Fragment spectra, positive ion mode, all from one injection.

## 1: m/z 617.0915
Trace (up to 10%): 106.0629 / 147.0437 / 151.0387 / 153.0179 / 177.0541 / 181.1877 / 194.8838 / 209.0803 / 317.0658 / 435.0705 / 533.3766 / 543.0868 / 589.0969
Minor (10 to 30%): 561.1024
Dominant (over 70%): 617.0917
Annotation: Mass differences fit CO to 589.0969. Candidate ion formulas, none certain: C31H21O14+ (77% of fragment height). The first would be C31H20O14 as [M+H]+. Under C31H21O14+: assigned ions: 589.0969 C30H21O13+, 561.1024 C29H21O12+, 435.0705 C23H15O9+, 317.0658 C16H13O7+, 177.0541 C10H9O3+, 153.0179 C7H5O4+, 151.0387 C8H7O3+, 147.0437 C9H7O2+. Observed at 4.2 min.

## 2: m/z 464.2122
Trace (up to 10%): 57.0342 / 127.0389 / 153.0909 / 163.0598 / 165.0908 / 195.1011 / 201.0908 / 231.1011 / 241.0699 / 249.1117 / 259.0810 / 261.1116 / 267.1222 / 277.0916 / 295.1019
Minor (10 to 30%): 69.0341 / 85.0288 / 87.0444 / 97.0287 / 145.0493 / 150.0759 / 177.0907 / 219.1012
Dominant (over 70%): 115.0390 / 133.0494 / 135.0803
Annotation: Tentatively COc1ccc(CCOC2OC(COC3OC(CO)C(O)C3O)C(O)C(O)C2O)cc1 or a related isomer (C20H30O11, [M+NH4]+). Class: Organooxygen compounds. Estimated probability 0.51. Observed at 4.3 min.
Peak assignments: 249.1117: C14H17O4+; 231.1011: C14H15O3+; 219.1012: C13H15O3+; 201.0908: C13H13O2+; 195.1011: C11H15O3+; 177.0907: C11H13O2+; 165.0908: C10H13O2+; 150.0759: C5H12NO4+; 145.0493: C6H9O4+; 135.0803: C9H11O+; 133.0494: C5H9O4+; 127.0389: C6H7O3+; 115.0390: C5H7O3+; 97.0287: C5H5O2+; 87.0444: C4H7O2+; 85.0288: C4H5O2+; 69.0341: C4H5O+
Possible structures for C20H30O11 [M+NH4]+ (probability): COc1ccc(CCOC2OC(COC3OC(CO)C(O)C3O)C(O)C(O)C2O)cc1 (0.36); COc1ccc(CCOC2OC(COC3OCC(O)C(O)C3O)C(O)C(O)C2O)cc1 (0.04); other (0.60)

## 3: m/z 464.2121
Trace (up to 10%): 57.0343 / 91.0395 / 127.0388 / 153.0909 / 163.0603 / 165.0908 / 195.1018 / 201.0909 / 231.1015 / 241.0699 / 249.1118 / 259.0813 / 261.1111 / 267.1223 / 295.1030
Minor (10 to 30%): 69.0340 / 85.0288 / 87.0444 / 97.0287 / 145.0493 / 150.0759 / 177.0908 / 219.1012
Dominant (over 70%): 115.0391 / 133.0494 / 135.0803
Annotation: Tentatively COc1ccc(CCOC2OC(COC3OC(CO)C(O)C3O)C(O)C(O)C2O)cc1 or a related isomer (C20H30O11, [M+NH4]+). Class: Organooxygen compounds. Estimated probability 0.51. Observed at 4.3 min.
Peak assignments: 249.1118: C14H17O4+; 231.1015: C14H15O3+; 219.1012: C13H15O3+; 195.1018: C11H15O3+; 177.0908: C11H13O2+; 165.0908: C10H13O2+; 153.0909: C9H13O2+; 150.0759: C5H12NO4+; 145.0493: C6H9O4+; 135.0803: C9H11O+; 133.0494: C5H9O4+; 127.0388: C6H7O3+; 115.0391: C5H7O3+; 97.0287: C5H5O2+; 87.0444: C4H7O2+; 85.0288: C4H5O2+; 69.0340: C4H5O+
Possible structures for C20H30O11 [M+NH4]+ (probability): COc1ccc(CCOC2OC(COC3OC(CO)C(O)C3O)C(O)C(O)C2O)cc1 (0.36); COc1ccc(CCOC2OC(COC3OCC(O)C(O)C3O)C(O)C(O)C2O)cc1 (0.04); other (0.60)

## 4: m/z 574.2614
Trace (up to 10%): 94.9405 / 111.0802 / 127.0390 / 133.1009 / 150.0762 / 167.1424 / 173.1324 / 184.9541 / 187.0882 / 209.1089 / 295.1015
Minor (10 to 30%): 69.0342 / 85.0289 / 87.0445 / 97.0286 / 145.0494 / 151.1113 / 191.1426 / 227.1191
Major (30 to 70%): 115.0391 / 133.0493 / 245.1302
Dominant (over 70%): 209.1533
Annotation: By mass alone: 173.1324 C13H17+, 151.1113 C10H15O+, 150.0762 C5H12NO4+, 145.0494 C6H9O4+, 133.1009 C10H13+, 133.0493 C5H9O4+, 127.0390 C6H7O3+, 115.0391 C5H7O3+, 111.0802 C7H11O+, 97.0286 C5H5O2+, 87.0445 C4H7O2+. Candidate ion formulas, none certain: C23H45NO13P+ (89% of fragment height). Observed at 4.3 min.

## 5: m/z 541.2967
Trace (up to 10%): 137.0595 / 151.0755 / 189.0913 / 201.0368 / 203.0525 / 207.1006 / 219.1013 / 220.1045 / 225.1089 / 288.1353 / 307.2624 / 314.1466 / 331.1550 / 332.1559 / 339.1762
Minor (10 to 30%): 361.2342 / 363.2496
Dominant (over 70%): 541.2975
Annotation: C26H46NaO10+; most likely C26H46O10 as [M+Na]+. No structure assigned. This scan alone may not settle the call. Estimated probability 0.71. Observed at 4.4 min.
Peak assignments: 541.2975: precursor; 363.2496: C20H36NaO4+; 361.2342: C20H34NaO4+; 219.1013: C13H15O3+; 137.0595: C8H9O2+

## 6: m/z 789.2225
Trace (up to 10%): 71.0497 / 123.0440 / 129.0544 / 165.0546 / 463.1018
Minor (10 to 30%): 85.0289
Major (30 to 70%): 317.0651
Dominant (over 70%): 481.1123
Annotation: C37H41O19+; most likely C37H40O19 as [M+H]+. No structure assigned. Estimated probability 0.90. Observed at 4.5 min.
Peak assignments: 481.1123: C25H21O10+; 463.1018: C25H19O9+; 317.0651: C16H13O7+; 129.0544: C6H9O3+; 85.0289: C4H5O2+; 71.0497: C4H7O+

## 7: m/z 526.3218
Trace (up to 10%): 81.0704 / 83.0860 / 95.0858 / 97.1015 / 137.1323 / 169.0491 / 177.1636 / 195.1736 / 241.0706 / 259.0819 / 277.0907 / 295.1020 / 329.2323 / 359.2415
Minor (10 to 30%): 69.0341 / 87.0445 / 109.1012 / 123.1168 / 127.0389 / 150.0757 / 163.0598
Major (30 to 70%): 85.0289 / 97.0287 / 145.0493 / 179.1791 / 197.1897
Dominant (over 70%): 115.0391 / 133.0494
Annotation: Tentatively CC(O)CCC1C(C)CC(OC2OC(COC3OCC(O)(CO)C3O)C(O)C(O)C2O)CC1(C)C or a related isomer (C24H44O11, [M+NH4]+). Estimated probability 0.51. Observed at 4.5 min.
Peak assignments: 329.2323: C18H33O5+; 295.1020: C11H19O9+; 259.0819: C11H15O7+; 241.0706: C11H13O6+; 197.1897: C13H25O+; 195.1736: C13H23O+; 179.1791: C13H23+; 177.1636: C13H21+; 163.0598: C6H11O5+; 150.0757: C5H12NO4+; 145.0493: C6H9O4+; 137.1323: C10H17+; 133.0494: C5H9O4+; 127.0389: C6H7O3+; 123.1168: C9H15+; 115.0391: C5H7O3+; 109.1012: C8H13+; 97.1015: C7H13+; 97.0287: C5H5O2+; 95.0858: C7H11+; 87.0445: C4H7O2+; 85.0289: C4H5O2+; 69.0341: C4H5O+

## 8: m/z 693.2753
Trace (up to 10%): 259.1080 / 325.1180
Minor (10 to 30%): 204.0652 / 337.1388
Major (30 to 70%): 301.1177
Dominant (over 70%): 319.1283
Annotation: Ion formula probably C35H41N4O11+. Estimated probability 0.74. Observed at 4.7 min.
Peak assignments: 337.1388: C16H21N2O6+; 325.1180: C18H17N2O4+; 319.1283: C16H19N2O5+; 301.1177: C16H17N2O4+; 204.0652: C11H10NO3+

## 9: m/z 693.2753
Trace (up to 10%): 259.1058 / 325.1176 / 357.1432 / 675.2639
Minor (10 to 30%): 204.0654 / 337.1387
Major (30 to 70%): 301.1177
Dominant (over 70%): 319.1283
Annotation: Ion formula probably C35H41N4O11+. Estimated probability 0.74. Observed at 4.7 min.
Peak assignments: 337.1387: C16H21N2O6+; 325.1176: C18H17N2O4+; 319.1283: C16H19N2O5+; 301.1177: C16H17N2O4+; 204.0654: C11H10NO3+

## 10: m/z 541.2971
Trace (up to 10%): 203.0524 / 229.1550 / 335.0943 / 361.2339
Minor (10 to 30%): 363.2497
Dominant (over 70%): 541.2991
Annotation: C26H46NaO10+; most likely C26H46O10 as [M+Na]+. No structure assigned. Estimated probability 0.79. Observed at 4.7 min.
Peak assignments: 541.2991: precursor; 363.2497: C20H36NaO4+; 361.2339: C20H34NaO4+; 335.0943: C11H20NaO10+

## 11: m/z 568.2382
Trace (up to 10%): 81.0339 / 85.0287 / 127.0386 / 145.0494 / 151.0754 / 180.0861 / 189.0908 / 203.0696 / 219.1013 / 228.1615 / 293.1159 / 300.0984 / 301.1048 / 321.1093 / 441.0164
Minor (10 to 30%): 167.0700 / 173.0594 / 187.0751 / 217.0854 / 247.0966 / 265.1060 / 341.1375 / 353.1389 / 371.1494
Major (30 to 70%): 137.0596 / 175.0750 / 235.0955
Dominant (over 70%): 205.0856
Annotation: Tentatively Isoeucommin A, COc1cc(C2OCC3C(c4cc(OC)c(O)c(OC)c4)OCC23)ccc1OC1OC(CO)C(O)C(O)C1O or a related isomer (C27H34O12, [M+NH4]+). Class: Lignan glycosides. Estimated probability 0.52. Observed at 4.7 min.
Peak assignments: 371.1494: C21H23O6+; 341.1375: C20H21O5+; 265.1060: C14H17O5+; 247.0966: C14H15O4+; 235.0955: C13H15O4+; 219.1013: C13H15O3+; 217.0854: C13H13O3+; 205.0856: C12H13O3+; 203.0696: C12H11O3+; 189.0908: C12H13O2+; 187.0751: C12H11O2+; 180.0861: C6H14NO5+; 175.0750: C11H11O2+; 173.0594: C11H9O2+; 167.0700: C9H11O3+; 151.0754: C9H11O2+; 145.0494: C6H9O4+; 137.0596: C8H9O2+; 85.0287: C4H5O2+; 81.0339: C5H5O+
Possible structures for C27H34O12 [M+NH4]+ (probability): Isoeucommin A, COc1cc(C2OCC3C(c4cc(OC)c(O)c(OC)c4)OCC23)ccc1OC1OC(CO)C(O)C(O)C1O (0.26); Eucommin A, COc1cc(C2OCC3C(c4cc(OC)c(OC5OC(CO)C(O)C(O)C5O)c(OC)c4)OCC23)ccc1O (0.11); other (0.63)

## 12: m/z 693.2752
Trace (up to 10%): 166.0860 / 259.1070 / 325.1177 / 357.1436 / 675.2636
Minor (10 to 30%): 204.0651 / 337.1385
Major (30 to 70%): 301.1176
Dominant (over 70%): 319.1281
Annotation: C35H41N4O11+; most likely C35H40N4O11 as [M+H]+. No structure assigned. Class: Tetrapyrroles and derivatives. Estimated probability 0.74. Observed at 4.8 min.
Peak assignments: 337.1385: C16H21N2O6+; 325.1177: C18H17N2O4+; 319.1281: C16H19N2O5+; 301.1176: C16H17N2O4+; 204.0651: C11H10NO3+
Possible structures for C35H40N4O11 [M+H]+ (probability): COC(=O)C1C(=O)c2c([nH]c(Cc3[nH]c(C=O)c(C)c3CCO)c2C)C1c1[nH]c(C=C2NC(=O)C(C(O)CO)=C2CO)c(C)c1CCC(=O)O (in silico) (0.11); other (0.89)

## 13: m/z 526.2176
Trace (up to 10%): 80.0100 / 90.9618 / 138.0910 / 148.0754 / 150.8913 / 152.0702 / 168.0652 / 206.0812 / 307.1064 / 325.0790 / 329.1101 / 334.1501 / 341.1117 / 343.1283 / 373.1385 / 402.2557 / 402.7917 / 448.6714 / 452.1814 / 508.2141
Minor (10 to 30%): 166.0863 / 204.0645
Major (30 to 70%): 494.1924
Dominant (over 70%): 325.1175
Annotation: C27H32N3O8+; most likely C27H31N3O8 as [M+H]+. No structure assigned. Class: Tetrapyrroles and derivatives. Estimated probability 0.83. Observed at 4.8 min.
Peak assignments: 494.1924: C26H28N3O7+ (CH4O lost); 373.1385: C19H21N2O6+; 343.1283: C18H19N2O5+; 325.1175: C18H17N2O4+; 206.0812: C11H12NO3+; 204.0645: C11H10NO3+; 168.0652: C8H10NO3+; 166.0863: C9H12NO2+; 138.0910: C8H12NO+

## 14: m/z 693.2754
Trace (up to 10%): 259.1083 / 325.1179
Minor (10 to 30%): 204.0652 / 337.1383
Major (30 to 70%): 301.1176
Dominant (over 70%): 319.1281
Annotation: Ion formula probably C35H41N4O11+. Class: Tetrapyrroles and derivatives. Estimated probability 0.74. Observed at 4.8 min.
Peak assignments: 337.1383: C16H21N2O6+; 325.1179: C18H17N2O4+; 319.1281: C16H19N2O5+; 301.1176: C16H17N2O4+; 204.0652: C11H10NO3+

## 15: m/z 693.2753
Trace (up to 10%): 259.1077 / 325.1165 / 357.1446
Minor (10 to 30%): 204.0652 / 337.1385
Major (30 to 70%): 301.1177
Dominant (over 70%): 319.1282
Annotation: Ion formula probably C35H41N4O11+. Class: Tetrapyrroles and derivatives. Estimated probability 0.74. Observed at 4.8 min.
Peak assignments: 337.1385: C16H21N2O6+; 319.1282: C16H19N2O5+; 301.1177: C16H17N2O4+; 204.0652: C11H10NO3+

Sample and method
Species: Silphium terebinthinaceum
Mass spectrometer: Orbitrap Fusion
Setting: botanical garden, adult live plants
Material: leaf
Data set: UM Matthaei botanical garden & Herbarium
